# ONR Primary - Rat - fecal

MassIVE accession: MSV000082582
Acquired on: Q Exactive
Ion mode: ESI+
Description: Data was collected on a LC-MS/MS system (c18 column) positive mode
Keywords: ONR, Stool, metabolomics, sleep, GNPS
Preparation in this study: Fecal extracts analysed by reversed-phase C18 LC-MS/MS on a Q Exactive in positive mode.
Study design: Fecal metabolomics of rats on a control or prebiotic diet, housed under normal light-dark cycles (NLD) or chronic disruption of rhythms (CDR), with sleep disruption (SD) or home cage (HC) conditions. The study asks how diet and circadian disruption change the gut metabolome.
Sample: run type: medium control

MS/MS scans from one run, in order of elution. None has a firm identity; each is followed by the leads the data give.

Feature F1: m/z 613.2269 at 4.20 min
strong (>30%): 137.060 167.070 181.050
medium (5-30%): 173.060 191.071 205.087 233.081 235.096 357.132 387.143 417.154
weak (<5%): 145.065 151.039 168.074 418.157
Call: Tentative composition C32H37O12+. Class: Furanoid lignans. Estimated probability 0.82.
Peaks: 137.060 C8H9O2+ | 145.065 C10H9O+ | 151.039 C8H7O3+ | 167.070 C9H11O3+ | 173.060 C11H9O2+ | 181.050 C9H9O4+ | 191.071 C11H11O3+ | 205.087 C12H13O3+ | 233.081 C13H13O4+ | 235.096 C13H15O4+ | 357.132 C20H21O6+ | 387.143 C21H23O7+ | 417.154 C22H25O8+

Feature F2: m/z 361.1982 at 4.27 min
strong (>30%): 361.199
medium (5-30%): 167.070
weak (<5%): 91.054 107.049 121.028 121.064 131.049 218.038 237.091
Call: Tentative composition C19H30NaO5+. This scan alone may not settle the call. Estimated probability 0.83.
Peaks: 91.054 C7H7+ | 107.049 C7H7O+ | 121.028 C7H5O2+ | 121.064 C8H9O+ | 131.049 C9H7O+ | 167.070 C9H11O3+ | 361.199 C19H30NaO5+ precursor

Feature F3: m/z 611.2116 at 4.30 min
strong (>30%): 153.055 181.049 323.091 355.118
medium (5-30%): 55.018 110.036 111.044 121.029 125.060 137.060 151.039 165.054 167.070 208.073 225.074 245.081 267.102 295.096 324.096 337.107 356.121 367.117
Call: C32H35O12+; most likely C32H34O12 as [M+H]+. No structure assigned. Estimated probability 0.83.
Possible structures for C32H34O12 [M+H]+ (probability): COc1cc(C(=O)C(CO)Oc2c(OC)cc(C3Oc4c(OC)cc(C=CC=O)cc4C3CO)cc2OC)cc(OC)c1O (in silico): 12% | not listed: 88%
Peaks: 55.018 C3H3O+ | 111.044 C6H7O2+ | 121.029 C7H5O2+ | 125.060 C7H9O2+ | 137.060 C8H9O2+ | 151.039 C8H7O3+ | 153.055 C8H9O3+ | 165.054 C9H9O3+ | 167.070 C9H11O3+ | 181.049 C9H9O4+ | 208.073 C11H12O4+• | 245.081 C14H13O4+ | 267.102 C17H15O3+ | 295.096 C18H15O4+ | 323.091 C19H15O5+ | 337.107 C20H17O5+ | 355.118 C20H19O6+ | 367.117 C21H19O6+

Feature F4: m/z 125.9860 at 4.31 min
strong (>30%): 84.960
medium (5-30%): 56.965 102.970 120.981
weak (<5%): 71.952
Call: Reads as calcium adduct ion (CaC3H4NO2+). Estimated probability 0.65.

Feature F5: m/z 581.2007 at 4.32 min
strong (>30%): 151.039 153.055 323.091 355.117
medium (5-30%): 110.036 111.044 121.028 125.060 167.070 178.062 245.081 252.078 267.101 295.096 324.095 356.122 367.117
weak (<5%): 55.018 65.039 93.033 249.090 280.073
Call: Tentative composition C31H33O11+. Estimated probability 0.79.
Peaks: 55.018 C3H3O+ | 65.039 C5H5+ | 93.033 C6H5O+ | 111.044 C6H7O2+ | 121.028 C7H5O2+ | 125.060 C7H9O2+ | 151.039 C8H7O3+ | 153.055 C8H9O3+ | 167.070 C9H11O3+ | 245.081 C14H13O4+ | 267.101 C17H15O3+ | 295.096 C18H15O4+ | 323.091 C19H15O5+ | 355.117 C20H19O6+ | 367.117 C21H19O6+

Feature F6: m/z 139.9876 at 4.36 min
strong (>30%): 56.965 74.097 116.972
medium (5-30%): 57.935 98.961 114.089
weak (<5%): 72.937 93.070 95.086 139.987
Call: Reads as inorganic or metal-containing ion. This scan alone may not settle the call. Estimated probability 0.78.

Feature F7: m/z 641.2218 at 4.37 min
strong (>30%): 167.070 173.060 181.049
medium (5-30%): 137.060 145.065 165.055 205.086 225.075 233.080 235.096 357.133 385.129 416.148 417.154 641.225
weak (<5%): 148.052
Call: C33H37O13+; most likely C33H36O13 as [M+H]+. No structure assigned. Estimated probability 0.77.
Peaks: 137.060 C8H9O2+ | 145.065 C10H9O+ | 165.055 C9H9O3+ | 167.070 C9H11O3+ | 173.060 C11H9O2+ | 181.049 C9H9O4+ | 205.086 C12H13O3+ | 225.075 C11H13O5+ | 233.080 C13H13O4+ | 235.096 C13H15O4+ | 357.133 C20H21O6+ | 385.129 C21H21O7+ | 417.154 C22H25O8+ | 641.225 C33H37O13+ precursor

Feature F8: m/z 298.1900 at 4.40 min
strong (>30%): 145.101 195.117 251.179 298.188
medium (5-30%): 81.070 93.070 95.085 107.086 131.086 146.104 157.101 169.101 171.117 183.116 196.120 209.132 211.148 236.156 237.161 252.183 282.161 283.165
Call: Small ions: 171.117 C13H15+, 169.101 C13H13+, 157.101 C12H13+, 145.101 C11H13+, 131.086 C10H11+, 107.086 C8H11+, 95.085 C7H11+, 93.070 C7H9+, 81.070 C6H9+.

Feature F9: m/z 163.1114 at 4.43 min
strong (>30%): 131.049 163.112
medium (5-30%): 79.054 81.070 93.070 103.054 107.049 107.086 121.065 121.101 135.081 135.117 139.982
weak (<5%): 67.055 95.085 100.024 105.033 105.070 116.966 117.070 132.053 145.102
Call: The ion is C11H15O+. Estimated probability 1.00.
Peaks: 67.055 C5H7+ (loss of C6H8O) | 79.054 C6H7+ (loss of C5H8O) | 81.070 C6H9+ (loss of C5H6O) | 93.070 C7H9+ (loss of C4H6O) | 95.085 C7H11+ (loss of C4H4O) | 103.054 C8H7+ (loss of C3H8O) | 105.033 C7H5O+ (loss of C4H10) | 105.070 C8H9+ (loss of C3H6O) | 107.049 C7H7O+ (loss of C4H8) | 107.086 C8H11+ (loss of C3H4O) | 117.070 C9H9+ (loss of C2H6O) | 121.065 C8H9O+ (loss of C3H6) | 121.101 C9H13+ (loss of C2H2O) | 135.081 C9H11O+ (loss of C2H4) | 135.117 C10H15+ (loss of CO) | 145.102 C11H13+ (loss of H2O) | 163.112 C11H15O+ precursor

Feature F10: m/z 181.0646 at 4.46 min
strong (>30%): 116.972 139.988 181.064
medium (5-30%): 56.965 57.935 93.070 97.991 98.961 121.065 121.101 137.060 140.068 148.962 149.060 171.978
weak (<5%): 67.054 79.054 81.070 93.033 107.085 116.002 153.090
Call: Tentative composition C13H9O+. This scan alone may not settle the call. Some main peaks are unassigned, so the spectrum may be mixed.

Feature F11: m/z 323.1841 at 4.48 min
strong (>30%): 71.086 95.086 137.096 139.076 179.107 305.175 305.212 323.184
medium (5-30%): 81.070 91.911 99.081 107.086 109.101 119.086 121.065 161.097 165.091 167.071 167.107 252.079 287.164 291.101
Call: Tentative composition C18H27O5+. This scan alone may not settle the call. Estimated probability 0.59.
Peaks: 71.086 C5H11+ | 81.070 C6H9+ | 95.086 C7H11+ | 99.081 C6H11O+ | 107.086 C8H11+ | 109.101 C8H13+ | 119.086 C9H11+ | 121.065 C8H9O+ | 137.096 C9H13O+ | 139.076 C8H11O2+ | 161.097 C11H13O+ | 165.091 C10H13O2+ | 167.071 C9H11O3+ | 167.107 C10H15O2+ | 179.107 C11H15O2+ | 287.164 C18H23O3+ (loss of 2 H2O) | 305.175 C18H25O4+ (loss of H2O) | 323.184 C18H27O5+ precursor

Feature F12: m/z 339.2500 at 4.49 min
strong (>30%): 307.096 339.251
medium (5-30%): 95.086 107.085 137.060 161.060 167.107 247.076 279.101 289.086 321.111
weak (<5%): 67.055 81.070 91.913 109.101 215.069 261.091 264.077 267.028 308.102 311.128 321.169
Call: Small ions: 109.101 C8H13+, 107.085 C8H11+, 95.086 C7H11+, 81.070 C6H9+, 67.055 C5H7+.

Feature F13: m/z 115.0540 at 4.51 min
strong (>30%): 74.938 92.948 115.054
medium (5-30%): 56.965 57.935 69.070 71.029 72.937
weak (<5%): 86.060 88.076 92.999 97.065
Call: Tentative composition C9H7+. Possibly formed in the source. Some main peaks are unassigned, so the spectrum may be mixed.

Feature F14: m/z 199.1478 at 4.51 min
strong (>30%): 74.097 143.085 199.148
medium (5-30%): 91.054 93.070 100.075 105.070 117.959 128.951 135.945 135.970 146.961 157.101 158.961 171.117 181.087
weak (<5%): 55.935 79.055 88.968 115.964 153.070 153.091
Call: Tentative composition C15H19+.

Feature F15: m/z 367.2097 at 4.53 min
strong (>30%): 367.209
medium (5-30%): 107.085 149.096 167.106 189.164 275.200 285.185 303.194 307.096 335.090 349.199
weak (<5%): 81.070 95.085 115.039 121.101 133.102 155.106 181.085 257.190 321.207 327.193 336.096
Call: Precursor loses H2O to 349.199, CH2O2 + H2O to 303.194. Small ions: 149.096 C10H13O+, 133.102 C10H13+, 121.101 C9H13+, 115.039 C5H7O3+, 107.085 C8H11+, 95.085 C7H11+, 81.070 C6H9+.

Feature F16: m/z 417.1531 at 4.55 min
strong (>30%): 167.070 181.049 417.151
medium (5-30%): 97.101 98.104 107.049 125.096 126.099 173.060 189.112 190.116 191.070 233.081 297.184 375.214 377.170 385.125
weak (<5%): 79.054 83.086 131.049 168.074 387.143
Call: [M+H-H2O]+ of C22H26O9; best candidate, uncertain: Ciwujiatone, COc1cc(C(=O)C2COC(c3cc(OC)c(O)c(OC)c3)C2CO)cc(OC)c1O. Estimated probability 0.55.
Possible structures for C22H26O9 [M+H-H2O]+ (probability): Ciwujiatone, COc1cc(C(=O)C2COC(c3cc(OC)c(O)c(OC)c3)C2CO)cc(OC)c1O: 55% | COc1cc(C2OCC3C2COC3(O)c2cc(OC)c(O)c(OC)c2)cc(OC)c1O (in silico): 3% | not listed: 42%
Peaks: 97.101 C7H13+ | 107.049 C7H7O+ | 125.096 C8H13O+ | 167.070 C9H11O3+ | 173.060 C11H9O2+ | 181.049 C9H9O4+ | 189.112 C9H17O4+ | 191.070 C11H11O3+ | 233.081 C13H13O4+ | 417.151 C22H25O8+ precursor

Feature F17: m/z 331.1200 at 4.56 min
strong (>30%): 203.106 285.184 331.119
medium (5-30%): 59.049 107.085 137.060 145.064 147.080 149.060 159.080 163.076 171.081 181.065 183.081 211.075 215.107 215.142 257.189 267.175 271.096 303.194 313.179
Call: Small ions: 137.060 C8H9O2+, 107.085 C8H11+, 59.049 C3H7O+.

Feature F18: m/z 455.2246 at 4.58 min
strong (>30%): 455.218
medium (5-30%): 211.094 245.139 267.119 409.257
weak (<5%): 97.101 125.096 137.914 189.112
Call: Small ions: 125.096 C8H13O+, 97.101 C7H13+.

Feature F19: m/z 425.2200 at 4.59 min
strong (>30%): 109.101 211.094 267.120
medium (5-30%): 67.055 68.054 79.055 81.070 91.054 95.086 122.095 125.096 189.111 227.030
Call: Small ions: 125.096 C8H13O+, 109.101 C8H13+, 95.086 C7H11+, 91.054 C7H7+, 81.070 C6H9+, 79.055 C6H7+, 67.055 C5H7+.

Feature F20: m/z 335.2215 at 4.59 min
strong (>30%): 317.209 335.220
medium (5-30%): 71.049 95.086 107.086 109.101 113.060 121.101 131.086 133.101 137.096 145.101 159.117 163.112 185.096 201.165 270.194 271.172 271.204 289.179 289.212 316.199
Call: C20H31O4+; most likely C20H30O4 as [M+H]+. No structure assigned. Estimated probability 0.84.
Possible structures for C20H30O4 [M+H]+ (probability): CC1(C(=O)O)CCCC2(C)C3CCC4CC3(CCC12)CC4C(=O)O: 8% | C=CC1(C)CC(O)C2(CCC3C(C)(C(=O)O)CCCC3(C)C2=O)C1: 4% | not listed: 88%
Peaks: 71.049 C4H7O+ | 95.086 C7H11+ | 107.086 C8H11+ | 109.101 C8H13+ | 113.060 C6H9O2+ | 121.101 C9H13+ | 131.086 C10H11+ | 133.101 C10H13+ | 137.096 C9H13O+ | 145.101 C11H13+ | 159.117 C12H15+ | 163.112 C11H15O+ | 201.165 C15H21+ | 289.179 C18H25O3+ (loss of C2H6O) | 335.220 C20H31O4+ precursor

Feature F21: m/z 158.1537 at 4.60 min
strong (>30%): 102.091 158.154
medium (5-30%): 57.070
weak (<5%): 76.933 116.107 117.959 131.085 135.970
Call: C9H20NO+; most likely C9H19NO as [M+H]+. No structure assigned. This scan alone may not settle the call. Estimated probability 0.87.
Peaks: 57.070 C4H9+ | 102.091 C5H12NO+ (loss of C4H8) | 158.154 C9H20NO+ precursor

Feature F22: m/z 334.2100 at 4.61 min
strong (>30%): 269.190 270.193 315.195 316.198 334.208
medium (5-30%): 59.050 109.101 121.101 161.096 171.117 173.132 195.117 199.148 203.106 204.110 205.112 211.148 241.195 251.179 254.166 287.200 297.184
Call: Tentative composition C20H29O4+. What was isolated is the M+1 isotope of that ion. Estimated probability 0.60.
